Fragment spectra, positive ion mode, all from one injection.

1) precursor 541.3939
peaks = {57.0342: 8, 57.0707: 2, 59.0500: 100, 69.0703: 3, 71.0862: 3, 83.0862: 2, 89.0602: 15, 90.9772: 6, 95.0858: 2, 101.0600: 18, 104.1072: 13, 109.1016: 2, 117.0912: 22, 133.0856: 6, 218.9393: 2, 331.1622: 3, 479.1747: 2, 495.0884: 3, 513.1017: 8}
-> [M+H]+ of C27H56O10; probably PPG (9), CC(O)COC(C)COC(C)COC(C)COC(C)COC(C)COC(C)COC(C)COC(C)CO or a near isomer. Likely class: Organooxygen compounds. Eluted at 35.8 min.
Ranked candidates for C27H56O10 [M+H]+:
PPG (9), CC(O)COC(C)COC(C)COC(C)COC(C)COC(C)COC(C)COC(C)COC(C)CO: 35%
other: 65%
Peaks:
57.0342 C3H5O+
59.0500 C3H7O+
89.0602 C4H9O2+
101.0600 C5H9O2+
117.0912 C6H13O2+
133.0856 C6H13O3+

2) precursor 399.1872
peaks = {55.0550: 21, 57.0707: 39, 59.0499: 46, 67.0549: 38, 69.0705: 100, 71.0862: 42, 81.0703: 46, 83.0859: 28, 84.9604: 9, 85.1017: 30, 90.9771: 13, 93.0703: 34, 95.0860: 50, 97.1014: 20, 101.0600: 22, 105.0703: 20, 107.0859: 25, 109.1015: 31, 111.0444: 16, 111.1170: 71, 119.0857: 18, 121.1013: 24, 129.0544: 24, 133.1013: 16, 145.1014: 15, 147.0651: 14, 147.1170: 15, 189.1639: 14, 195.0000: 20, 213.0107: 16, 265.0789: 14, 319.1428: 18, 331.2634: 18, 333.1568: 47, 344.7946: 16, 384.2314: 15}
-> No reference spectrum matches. Candidate ion formulas, none certain: C17H27N4O7+ (score 0.15, explains 85%); C16H31O11+ (score 0.09, explains 79%). Small ions: 147.1170 C11H15+, 145.1014 C11H13+, 133.1013 C10H13+, 121.1013 C9H13+, 119.0857 C9H11+, 111.1170 C8H15+, 111.0444 C6H7O2+, 109.1015 C8H13+, 107.0859 C8H11+, 105.0703 C8H9+, 101.0600 C5H9O2+, 97.1014 C7H13+, 95.0860 C7H11+, 93.0703 C7H9+, 85.1017 C6H13+, 83.0859 C6H11+, 81.0703 C6H9+, 71.0862 C5H11+, 69.0705 C5H9+, 67.0549 C5H7+, 55.0550 C4H7+. Eluted at 35.7 min.

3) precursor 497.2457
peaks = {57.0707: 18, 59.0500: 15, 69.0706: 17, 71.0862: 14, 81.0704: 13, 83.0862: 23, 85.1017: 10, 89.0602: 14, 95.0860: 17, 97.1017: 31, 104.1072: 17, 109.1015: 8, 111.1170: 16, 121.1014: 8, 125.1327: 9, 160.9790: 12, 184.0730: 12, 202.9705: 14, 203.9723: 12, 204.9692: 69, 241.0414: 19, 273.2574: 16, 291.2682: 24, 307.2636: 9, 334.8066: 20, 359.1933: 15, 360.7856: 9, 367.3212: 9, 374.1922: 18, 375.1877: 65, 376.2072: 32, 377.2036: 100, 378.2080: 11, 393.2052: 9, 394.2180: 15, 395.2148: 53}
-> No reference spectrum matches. No formula scored well. Small ions: 125.1327 C9H17+, 121.1014 C9H13+, 111.1170 C8H15+, 109.1015 C8H13+, 104.1072 C5H14NO+, 97.1017 C7H13+, 95.0860 C7H11+, 89.0602 C4H9O2+, 85.1017 C6H13+, 83.0862 C6H11+, 81.0704 C6H9+, 71.0862 C5H11+, 69.0706 C5H9+. Possible markers: 104.1072 (choline). Eluted at 35.7 min.

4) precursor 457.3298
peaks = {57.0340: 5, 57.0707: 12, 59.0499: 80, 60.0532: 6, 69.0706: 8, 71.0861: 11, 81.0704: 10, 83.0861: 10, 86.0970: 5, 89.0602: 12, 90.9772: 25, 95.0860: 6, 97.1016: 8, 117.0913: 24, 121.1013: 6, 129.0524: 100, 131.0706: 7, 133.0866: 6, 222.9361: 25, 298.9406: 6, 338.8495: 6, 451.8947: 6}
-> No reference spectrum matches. No formula scored well. Small ions: 133.0866 C6H13O3+, 131.0706 C6H11O3+, 121.1013 C9H13+, 117.0913 C6H13O2+, 97.1016 C7H13+, 95.0860 C7H11+, 89.0602 C4H9O2+, 86.0970 C5H12N+, 83.0861 C6H11+, 81.0704 C6H9+, 71.0861 C5H11+, 69.0706 C5H9+. Eluted at 35.8 min.

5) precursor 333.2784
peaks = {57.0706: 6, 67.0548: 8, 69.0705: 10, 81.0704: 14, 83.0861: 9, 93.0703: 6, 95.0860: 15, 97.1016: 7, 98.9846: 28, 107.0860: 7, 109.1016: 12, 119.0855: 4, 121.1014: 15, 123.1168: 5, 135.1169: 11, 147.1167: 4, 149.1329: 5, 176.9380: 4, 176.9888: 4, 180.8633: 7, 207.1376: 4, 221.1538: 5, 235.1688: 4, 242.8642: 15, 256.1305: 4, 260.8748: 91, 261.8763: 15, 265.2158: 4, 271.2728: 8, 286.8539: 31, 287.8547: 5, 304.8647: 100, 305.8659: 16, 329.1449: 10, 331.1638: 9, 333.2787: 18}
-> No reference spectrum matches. No formula scored well. Small ions: 149.1329 C11H17+, 135.1169 C10H15+, 123.1168 C9H15+, 121.1014 C9H13+, 109.1016 C8H13+, 107.0860 C8H11+, 97.1016 C7H13+, 95.0860 C7H11+, 93.0703 C7H9+, 83.0861 C6H11+, 81.0704 C6H9+, 69.0705 C5H9+, 67.0548 C5H7+. Eluted at 35.7 min.

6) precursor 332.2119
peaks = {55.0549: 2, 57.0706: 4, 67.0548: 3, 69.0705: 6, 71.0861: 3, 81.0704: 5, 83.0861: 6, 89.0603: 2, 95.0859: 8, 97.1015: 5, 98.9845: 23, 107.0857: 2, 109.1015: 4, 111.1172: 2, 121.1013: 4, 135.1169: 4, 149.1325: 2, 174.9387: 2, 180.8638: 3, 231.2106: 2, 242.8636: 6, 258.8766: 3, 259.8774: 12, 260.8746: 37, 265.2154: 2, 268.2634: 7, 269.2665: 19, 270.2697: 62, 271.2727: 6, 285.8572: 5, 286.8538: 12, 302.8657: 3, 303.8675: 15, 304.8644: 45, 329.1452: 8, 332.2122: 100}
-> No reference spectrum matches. No formula scored well. Small ions: 135.1169 C10H15+, 121.1013 C9H13+, 109.1015 C8H13+, 97.1015 C7H13+, 95.0859 C7H11+, 83.0861 C6H11+, 81.0704 C6H9+, 71.0861 C5H11+, 69.0705 C5H9+. Eluted at 35.8 min.

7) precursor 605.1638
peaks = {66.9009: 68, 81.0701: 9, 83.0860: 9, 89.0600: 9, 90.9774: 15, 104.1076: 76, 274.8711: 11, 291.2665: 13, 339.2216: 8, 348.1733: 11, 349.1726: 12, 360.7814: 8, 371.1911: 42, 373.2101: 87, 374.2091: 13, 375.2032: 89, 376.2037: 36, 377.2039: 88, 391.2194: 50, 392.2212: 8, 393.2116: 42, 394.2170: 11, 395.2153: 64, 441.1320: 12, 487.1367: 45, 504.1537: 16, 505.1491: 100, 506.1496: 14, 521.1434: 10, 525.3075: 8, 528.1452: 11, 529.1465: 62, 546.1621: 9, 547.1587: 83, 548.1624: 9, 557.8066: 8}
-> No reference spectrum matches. No formula scored well. Small ions: 104.1076 C5H14NO+, 89.0600 C4H9O2+, 83.0860 C6H11+, 81.0701 C6H9+. Possible markers: 104.1076 (choline). Eluted at 35.7 min.

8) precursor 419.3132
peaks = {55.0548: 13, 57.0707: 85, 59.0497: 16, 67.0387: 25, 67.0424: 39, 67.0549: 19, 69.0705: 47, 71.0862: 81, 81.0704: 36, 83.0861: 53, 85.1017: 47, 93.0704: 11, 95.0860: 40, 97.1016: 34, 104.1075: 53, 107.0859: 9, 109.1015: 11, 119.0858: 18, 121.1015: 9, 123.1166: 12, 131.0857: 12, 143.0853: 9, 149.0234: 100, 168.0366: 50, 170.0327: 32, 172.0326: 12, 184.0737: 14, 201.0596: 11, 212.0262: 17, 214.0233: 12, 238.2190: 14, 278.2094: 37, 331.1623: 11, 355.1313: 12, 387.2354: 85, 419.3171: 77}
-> Tentative composition C24H44NaO4+. Eluted at 35.8 min.
Peaks:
55.0548 C4H7+
57.0707 C4H9+
59.0497 C3H7O+
67.0549 C5H7+
69.0705 C5H9+
71.0862 C5H11+
81.0704 C6H9+
83.0861 C6H11+
85.1017 C6H13+
93.0704 C7H9+
95.0860 C7H11+
97.1016 C7H13+
107.0859 C8H11+
109.1015 C8H13+
119.0858 C9H11+
121.1015 C9H13+
123.1166 C9H15+
131.0857 C10H11+
143.0853 C11H11+
419.3171 C24H44NaO4+ precursor

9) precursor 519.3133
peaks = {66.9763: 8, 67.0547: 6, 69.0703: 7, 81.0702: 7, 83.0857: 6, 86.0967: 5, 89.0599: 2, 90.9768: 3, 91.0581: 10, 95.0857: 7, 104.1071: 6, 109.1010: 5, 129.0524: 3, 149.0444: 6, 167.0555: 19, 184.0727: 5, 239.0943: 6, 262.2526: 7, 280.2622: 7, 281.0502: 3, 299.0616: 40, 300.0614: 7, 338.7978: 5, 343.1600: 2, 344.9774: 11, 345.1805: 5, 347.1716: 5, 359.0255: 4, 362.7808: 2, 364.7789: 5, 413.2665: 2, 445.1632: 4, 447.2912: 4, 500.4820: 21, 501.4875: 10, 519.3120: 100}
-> Likely siloxane background ion. This scan alone may not settle the call. Eluted at 35.6 min.

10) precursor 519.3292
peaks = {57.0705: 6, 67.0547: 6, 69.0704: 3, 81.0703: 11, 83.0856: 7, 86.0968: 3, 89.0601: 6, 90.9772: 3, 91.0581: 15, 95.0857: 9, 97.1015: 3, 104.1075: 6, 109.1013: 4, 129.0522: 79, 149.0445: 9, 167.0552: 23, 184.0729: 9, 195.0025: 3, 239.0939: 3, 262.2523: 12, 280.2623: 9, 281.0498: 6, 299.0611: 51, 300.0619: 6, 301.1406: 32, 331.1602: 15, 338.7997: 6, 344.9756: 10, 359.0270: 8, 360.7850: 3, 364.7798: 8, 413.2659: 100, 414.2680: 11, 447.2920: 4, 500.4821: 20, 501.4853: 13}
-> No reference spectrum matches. No formula scored well. Small ions: 104.1075 C5H14NO+, 95.0857 C7H11+, 89.0601 C4H9O2+, 83.0856 C6H11+, 81.0703 C6H9+, 67.0547 C5H7+, 57.0705 C4H9+. Eluted at 35.8 min.

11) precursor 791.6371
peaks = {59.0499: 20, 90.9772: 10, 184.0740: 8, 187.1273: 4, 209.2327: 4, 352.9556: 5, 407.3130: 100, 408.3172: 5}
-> Likely the lipid MG 20:1 (C23H44O4, [2M+Na]+). Another ion of the same compound would help confirm this. Eluted at 35.7 min.
Peaks:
59.0499 C3H7O+
407.3130 C23H44NaO4+

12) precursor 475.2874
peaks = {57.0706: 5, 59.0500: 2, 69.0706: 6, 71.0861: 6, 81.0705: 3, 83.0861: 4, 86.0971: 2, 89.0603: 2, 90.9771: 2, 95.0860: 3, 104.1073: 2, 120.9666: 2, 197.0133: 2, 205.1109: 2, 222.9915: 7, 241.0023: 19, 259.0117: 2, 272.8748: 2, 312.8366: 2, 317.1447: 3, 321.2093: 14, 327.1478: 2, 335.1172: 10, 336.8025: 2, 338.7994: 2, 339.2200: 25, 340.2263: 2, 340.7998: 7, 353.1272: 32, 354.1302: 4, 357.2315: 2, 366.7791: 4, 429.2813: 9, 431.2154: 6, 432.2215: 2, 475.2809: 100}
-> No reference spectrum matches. No formula scored well. Small ions: 104.1073 C5H14NO+, 95.0860 C7H11+, 89.0603 C4H9O2+, 86.0971 C5H12N+, 83.0861 C6H11+, 81.0705 C6H9+, 71.0861 C5H11+, 69.0706 C5H9+, 57.0706 C4H9+. Eluted at 35.8 min.

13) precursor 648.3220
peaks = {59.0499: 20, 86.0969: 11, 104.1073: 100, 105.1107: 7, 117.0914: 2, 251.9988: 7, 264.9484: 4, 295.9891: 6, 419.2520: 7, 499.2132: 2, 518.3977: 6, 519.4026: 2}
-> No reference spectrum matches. No formula scored well. Small ions: 104.1073 C5H14NO+, 86.0969 C5H12N+, 59.0499 C3H7O+. Possible markers: 104.1073 (choline). Eluted at 35.8 min.

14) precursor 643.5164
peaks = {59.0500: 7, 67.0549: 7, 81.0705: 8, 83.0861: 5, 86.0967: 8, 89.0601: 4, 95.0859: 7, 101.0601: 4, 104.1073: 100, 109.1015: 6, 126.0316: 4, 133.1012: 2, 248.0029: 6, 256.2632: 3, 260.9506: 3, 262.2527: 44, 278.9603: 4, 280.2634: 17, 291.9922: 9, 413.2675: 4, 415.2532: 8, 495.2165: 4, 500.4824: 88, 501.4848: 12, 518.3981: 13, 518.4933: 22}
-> Tentatively CCCCCCCCCC=CCCC=CC(O)C(COP(=O)(O)CCN)NC(=O)CCCCCCCCCCCCCCC or a related isomer (C36H71N2O5P, [M+H]+). Eluted at 35.8 min.
Ranked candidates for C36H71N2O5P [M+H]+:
CCCCCCCCCC=CCCC=CC(O)C(COP(=O)(O)CCN)NC(=O)CCCCCCCCCCCCCCC: 36%
other: 64%
Peaks:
59.0500 C3H7O+
67.0549 C5H7+
81.0705 C6H9+
83.0861 C6H11+
86.0967 C5H12N+
95.0859 C7H11+
104.1073 C5H14NO+
109.1015 C8H13+
262.2527 C18H32N+
280.2634 C18H34NO+
500.4824 C34H62NO+ (C2H10NO4P lost)
518.3981 C28H57NO5P+ (C8H15N lost)
518.4933 C34H64NO2+ (C2H8NO3P lost)

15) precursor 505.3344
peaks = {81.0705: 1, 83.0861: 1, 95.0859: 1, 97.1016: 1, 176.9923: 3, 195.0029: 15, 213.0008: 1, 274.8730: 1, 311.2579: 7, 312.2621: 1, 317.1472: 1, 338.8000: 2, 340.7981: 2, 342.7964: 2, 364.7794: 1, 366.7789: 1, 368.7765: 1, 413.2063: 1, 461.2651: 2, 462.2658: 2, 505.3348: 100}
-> Composition C24H50NaO9+; not identified further. Another ion of the same compound would help confirm this. Eluted at 35.6 min.

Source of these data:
Sample origin: Bathymodiolus puteoserpentis
Instrument: Q Exactive
Preparation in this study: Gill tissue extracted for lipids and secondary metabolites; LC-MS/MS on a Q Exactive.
Sample: material: gill tissue
Data set: Bathymodiolus comp
Repository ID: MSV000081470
